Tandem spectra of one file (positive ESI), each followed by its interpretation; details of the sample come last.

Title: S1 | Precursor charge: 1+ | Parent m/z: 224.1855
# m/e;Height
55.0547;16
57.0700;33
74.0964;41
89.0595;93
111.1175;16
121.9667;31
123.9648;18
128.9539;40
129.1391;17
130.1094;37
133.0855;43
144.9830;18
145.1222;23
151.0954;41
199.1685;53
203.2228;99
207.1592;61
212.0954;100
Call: By mass alone: 129.1391 C7H17N2+, 74.0964 C4H12N+. No formula scored well. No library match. Retention time: 13.2 min.

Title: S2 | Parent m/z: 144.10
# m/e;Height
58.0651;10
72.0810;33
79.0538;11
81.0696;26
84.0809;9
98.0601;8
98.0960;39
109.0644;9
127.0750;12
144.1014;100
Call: By mass alone: 127.0750 C7H11O2+, 98.0960 C6H12N+, 98.0601 C5H8NO+, 81.0696 C6H9+, 72.0810 C4H10N+, 58.0651 C3H8N+. No formula scored well. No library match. Retention time: 13.2 min.

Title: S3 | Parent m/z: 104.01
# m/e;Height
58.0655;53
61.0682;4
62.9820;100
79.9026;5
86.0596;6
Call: No formula scored well. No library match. Retention time: 13.2 min.

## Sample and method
Sample origin: Homo sapiens
MS platform: Q Exactive
Sample: extract: chloroform/methanol/water (1:3:1); material: urine; clinical group: resistant hypertension patients; smoking: ExSmoker; method: pHILIC, Q Exactive, positive mode MS/MS
Dataset: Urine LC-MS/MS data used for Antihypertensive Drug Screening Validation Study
